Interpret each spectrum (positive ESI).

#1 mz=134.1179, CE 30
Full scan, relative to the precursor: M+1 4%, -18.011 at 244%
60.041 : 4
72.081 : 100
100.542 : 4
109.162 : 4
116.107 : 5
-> C6H16NO2+; most likely C6H15NO2 as [M+H]+. No structure assigned. Retention 8.4 min.
Structure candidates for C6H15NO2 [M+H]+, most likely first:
  0.13 Ethyl diethanolamine, CCN(CCO)CCO
  0.87 not listed

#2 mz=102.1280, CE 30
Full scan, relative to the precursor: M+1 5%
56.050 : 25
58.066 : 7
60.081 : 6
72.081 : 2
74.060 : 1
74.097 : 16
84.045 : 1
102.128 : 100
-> Precursor loses C2H4 to 74.097, C3H6 to 60.081. The ion is C6H16N+. Class: Organonitrogen compounds. Retention 8.4 min.

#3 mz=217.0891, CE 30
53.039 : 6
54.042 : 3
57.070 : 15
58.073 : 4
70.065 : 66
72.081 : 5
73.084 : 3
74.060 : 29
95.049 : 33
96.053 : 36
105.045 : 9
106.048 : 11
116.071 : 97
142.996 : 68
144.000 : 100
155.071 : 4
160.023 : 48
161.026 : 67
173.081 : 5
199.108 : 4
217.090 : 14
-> Precursor loses C4H8 to 161.026. By mass alone: 95.049 C6H7O+, 57.070 C4H9+, 53.039 C4H5+. No confident formula. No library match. Retention 8.4 min.

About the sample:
Organism or sample type: Homo sapiens
Instrument: Thermo Q Exactive Plus Orbitrap
Method: HILIC, positive mode
Time: time point 15
Material: jejunum lumen supernatant
Sample: factor: Time point 15
Project: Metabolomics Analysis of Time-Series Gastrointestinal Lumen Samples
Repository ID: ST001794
